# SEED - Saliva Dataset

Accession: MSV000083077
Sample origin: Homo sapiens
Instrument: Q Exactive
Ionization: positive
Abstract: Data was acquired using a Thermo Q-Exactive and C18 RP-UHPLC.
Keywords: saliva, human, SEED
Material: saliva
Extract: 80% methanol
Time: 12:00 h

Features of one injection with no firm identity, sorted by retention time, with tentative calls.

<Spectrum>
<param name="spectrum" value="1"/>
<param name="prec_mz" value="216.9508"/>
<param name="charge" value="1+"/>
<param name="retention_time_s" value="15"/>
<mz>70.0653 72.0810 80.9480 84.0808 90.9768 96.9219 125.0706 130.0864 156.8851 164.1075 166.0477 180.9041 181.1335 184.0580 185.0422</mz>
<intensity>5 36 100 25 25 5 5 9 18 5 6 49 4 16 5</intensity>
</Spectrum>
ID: Likely inorganic or metal-containing ion. A better scan would help confirm this.

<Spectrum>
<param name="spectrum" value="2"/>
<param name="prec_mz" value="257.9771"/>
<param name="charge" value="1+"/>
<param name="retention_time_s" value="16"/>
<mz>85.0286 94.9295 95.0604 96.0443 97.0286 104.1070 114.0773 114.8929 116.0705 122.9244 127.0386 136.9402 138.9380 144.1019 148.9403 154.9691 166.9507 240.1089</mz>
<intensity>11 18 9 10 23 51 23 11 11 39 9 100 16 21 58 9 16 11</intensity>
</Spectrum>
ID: Likely inorganic or metal-containing ion. A better scan would help confirm this.

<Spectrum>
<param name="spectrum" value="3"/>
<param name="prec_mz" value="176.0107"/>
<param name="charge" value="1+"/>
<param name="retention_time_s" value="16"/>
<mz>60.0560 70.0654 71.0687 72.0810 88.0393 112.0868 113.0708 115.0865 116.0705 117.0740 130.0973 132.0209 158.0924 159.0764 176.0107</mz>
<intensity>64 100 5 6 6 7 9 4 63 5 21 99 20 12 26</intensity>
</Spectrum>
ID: Neutral losses: CO2 to 132.0209. Low-mass fragments fit 88.0393 C3H6NO2+.

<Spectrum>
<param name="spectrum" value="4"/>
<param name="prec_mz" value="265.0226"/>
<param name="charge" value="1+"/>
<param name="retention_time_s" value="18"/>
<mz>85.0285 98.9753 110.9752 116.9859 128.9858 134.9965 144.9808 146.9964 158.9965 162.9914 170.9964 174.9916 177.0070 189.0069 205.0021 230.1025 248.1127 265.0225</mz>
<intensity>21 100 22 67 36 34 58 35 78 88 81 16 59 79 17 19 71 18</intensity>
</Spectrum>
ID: Probably not a sample metabolite as such: calcium adduct ion, CaC7H13O8+.

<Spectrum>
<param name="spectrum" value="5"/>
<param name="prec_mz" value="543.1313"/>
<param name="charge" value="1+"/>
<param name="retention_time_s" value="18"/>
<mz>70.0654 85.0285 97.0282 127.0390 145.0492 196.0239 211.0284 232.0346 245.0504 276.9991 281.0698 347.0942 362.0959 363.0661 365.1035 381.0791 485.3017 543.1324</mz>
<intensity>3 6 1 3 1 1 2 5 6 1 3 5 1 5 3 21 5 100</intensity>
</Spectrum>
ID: Neutral losses: C6H10O5 to 381.0791. Low-mass fragments fit 127.0390 C6H7O3+, 97.0282 C5H5O2+, 85.0285 C4H5O2+, 70.0654 C4H8N+. Possible markers: 70.0654 (proline immonium).

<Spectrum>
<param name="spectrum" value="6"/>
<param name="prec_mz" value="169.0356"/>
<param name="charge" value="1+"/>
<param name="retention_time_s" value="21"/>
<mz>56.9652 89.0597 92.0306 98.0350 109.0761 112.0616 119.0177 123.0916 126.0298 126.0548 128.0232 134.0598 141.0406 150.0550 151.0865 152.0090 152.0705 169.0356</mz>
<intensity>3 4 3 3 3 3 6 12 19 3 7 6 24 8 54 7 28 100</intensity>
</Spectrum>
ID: Composition C5H5N4O3+; not identified further. A better scan would help confirm this.

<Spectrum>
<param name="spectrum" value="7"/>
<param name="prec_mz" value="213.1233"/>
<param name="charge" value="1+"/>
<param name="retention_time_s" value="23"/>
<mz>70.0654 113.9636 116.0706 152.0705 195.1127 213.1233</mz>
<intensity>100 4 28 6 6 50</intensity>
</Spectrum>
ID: Likely Pro-Pro, O=C(O)C1CCCN1C(=O)C1CCCN1 or a close isomer (C10H16N2O3, [M+H]+). Class: Carboxylic acids and derivatives.
Ranked candidates for C10H16N2O3 [M+H]+: Pro-Pro, O=C(O)C1CCCN1C(=O)C1CCCN1, p=72% | none of these, p=28%
Assigned peaks: 70.0654 = C4H8N+ (C6H9NO3 lost) | 116.0706 = C5H10NO2+ (C5H7NO lost) | 152.0705 = C8H10NO2+ (C2H7NO lost) | 195.1127 = C10H15N2O2+ (H2O lost) | 213.1233 = precursor

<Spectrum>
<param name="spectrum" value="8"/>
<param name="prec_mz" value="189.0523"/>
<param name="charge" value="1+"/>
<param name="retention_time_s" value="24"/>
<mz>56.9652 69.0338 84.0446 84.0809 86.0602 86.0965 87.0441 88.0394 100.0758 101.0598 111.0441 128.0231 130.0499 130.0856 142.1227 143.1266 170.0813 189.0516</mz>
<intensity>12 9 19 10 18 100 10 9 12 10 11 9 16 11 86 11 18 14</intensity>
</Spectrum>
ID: Low-mass fragments fit 130.0499 C5H8NO3+, 111.0441 C6H7O2+, 101.0598 C5H9O2+, 100.0758 C5H10NO+, 88.0394 C3H6NO2+, 87.0441 C4H7O2+, 86.0602 C4H8NO+, 84.0809 C5H10N+, 84.0446 C4H6NO+, 69.0338 C4H5O+. Possible markers: 84.0446 (glutamate or glutamine fragment).

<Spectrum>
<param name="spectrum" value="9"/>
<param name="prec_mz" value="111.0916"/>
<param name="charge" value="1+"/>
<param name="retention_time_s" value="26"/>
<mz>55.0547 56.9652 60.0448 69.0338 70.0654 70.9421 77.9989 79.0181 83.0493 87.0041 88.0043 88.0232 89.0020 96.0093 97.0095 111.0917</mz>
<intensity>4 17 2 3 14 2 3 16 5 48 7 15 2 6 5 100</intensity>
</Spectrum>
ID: Tentative composition C6H11N2+.

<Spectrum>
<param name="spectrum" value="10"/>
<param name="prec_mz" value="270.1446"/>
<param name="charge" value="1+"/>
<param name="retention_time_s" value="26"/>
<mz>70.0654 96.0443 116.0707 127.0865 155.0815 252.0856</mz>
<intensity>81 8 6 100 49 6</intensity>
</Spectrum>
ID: Likely Gly-Pro-Pro, NCC(=O)N1CCCC1C(=O)N1CCCC1C(=O)O or a close isomer (C12H19N3O4, [M+H]+). Class: Polypeptides.
Ranked candidates for C12H19N3O4 [M+H]+: Gly-Pro-Pro, NCC(=O)N1CCCC1C(=O)N1CCCC1C(=O)O, p=79% | none of these, p=21%
Assigned peaks: 70.0654 = C4H8N+ | 96.0443 = C5H6NO+ (C7H14N2O3 lost) | 116.0707 = C5H10NO2+ (C7H10N2O2 lost) | 127.0865 = C6H11N2O+ (C6H9NO3 lost) | 155.0815 = C7H11N2O2+ (C5H9NO2 lost)

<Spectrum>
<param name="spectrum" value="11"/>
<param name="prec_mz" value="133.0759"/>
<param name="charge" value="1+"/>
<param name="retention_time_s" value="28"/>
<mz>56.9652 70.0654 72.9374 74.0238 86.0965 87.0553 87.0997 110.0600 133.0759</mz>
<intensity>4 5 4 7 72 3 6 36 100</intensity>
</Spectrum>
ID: Tentative composition C8H9N2+. The call may need more than this one scan. Some main peaks are unassigned, so the spectrum may be mixed.

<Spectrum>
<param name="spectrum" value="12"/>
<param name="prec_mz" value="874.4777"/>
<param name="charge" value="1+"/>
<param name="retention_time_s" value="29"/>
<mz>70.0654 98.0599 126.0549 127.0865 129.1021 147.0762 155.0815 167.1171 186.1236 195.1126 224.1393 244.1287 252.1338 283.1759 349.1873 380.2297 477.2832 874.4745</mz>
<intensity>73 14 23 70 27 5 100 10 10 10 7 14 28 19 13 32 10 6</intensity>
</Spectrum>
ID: Ion C40H64N11O11+, likely [M+H]+ of C40H63N11O11; structure open. Class: Polypeptides.
Ranked candidates for C40H63N11O11 [M+H]+: NCCCCC(NC(=O)CNC(=O)C1CCCN1C(=O)C1CCCN1C(=O)C1CCCN1C(=O)C1CCCN1C(=O)CN)C(=O)N1CCCC1C(=O)NC(CCC(N)=O)C(=O)O (in silico), p=14% | none of these, p=86%
Assigned peaks: 70.0654 = C4H8N+ | 98.0599 = C5H8NO+ | 126.0549 = C6H8NO2+ | 127.0865 = C6H11N2O+ | 129.1021 = C6H13N2O+ | 147.0762 = C5H11N2O3+ | 155.0815 = C7H11N2O2+ | 167.1171 = C9H15N2O+ | 186.1236 = C8H16N3O2+ | 195.1126 = C10H15N2O2+ | 224.1393 = C11H18N3O2+ | 244.1287 = C10H18N3O4+ | 252.1338 = C12H18N3O3+ | 874.4745 = precursor

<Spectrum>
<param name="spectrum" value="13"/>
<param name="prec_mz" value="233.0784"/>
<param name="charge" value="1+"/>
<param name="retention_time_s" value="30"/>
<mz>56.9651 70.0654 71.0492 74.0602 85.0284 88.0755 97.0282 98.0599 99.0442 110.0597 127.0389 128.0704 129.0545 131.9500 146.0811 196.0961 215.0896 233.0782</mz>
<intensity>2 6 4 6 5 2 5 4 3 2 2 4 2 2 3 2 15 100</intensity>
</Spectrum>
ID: Low-mass fragments fit 146.0811 C6H12NO3+, 129.0545 C6H9O3+, 128.0704 C6H10NO2+, 127.0389 C6H7O3+, 99.0442 C5H7O2+, 98.0599 C5H8NO+, 97.0282 C5H5O2+, 88.0755 C4H10NO+, 85.0284 C4H5O2+, 74.0602 C3H8NO+, 71.0492 C4H7O+, 70.0654 C4H8N+. Possible markers: 70.0654 (proline immonium).

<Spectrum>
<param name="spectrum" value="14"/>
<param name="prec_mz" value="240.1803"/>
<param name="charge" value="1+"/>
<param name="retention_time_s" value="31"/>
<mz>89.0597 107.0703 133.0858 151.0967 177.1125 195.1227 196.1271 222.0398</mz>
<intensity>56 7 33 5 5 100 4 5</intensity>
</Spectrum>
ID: Likely 3,6,9,12-Tetraoxatetradecan-1-ol, CCOCCOCCOCCOCCO (C10H22O5, [M+NH4]+). Class: Organooxygen compounds.
Ranked candidates for C10H22O5 [M+NH4]+: 3,6,9,12-Tetraoxatetradecan-1-ol, CCOCCOCCOCCOCCO, p=72% | none of these, p=28%
Assigned peaks: 89.0597 = C4H9O2+ (C6H17NO3 lost) | 107.0703 = C4H11O3+ (*OCCOCCO) | 151.0967 = C6H15O4+ (*OCCOCCOCCO) | 177.1125 = C8H17O4+ (C2H9NO lost) | 195.1227 = C8H19O5+ (C2H7N lost)

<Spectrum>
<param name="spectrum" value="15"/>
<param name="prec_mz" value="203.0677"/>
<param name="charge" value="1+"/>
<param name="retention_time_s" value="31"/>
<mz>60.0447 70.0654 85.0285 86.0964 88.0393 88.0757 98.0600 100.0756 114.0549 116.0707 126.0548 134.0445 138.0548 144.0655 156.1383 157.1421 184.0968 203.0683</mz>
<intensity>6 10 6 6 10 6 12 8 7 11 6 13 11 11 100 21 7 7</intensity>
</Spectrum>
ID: Tentative composition C7H16KO4+. This ion alone may not settle the call. Some main peaks are unassigned, so the spectrum may be mixed.
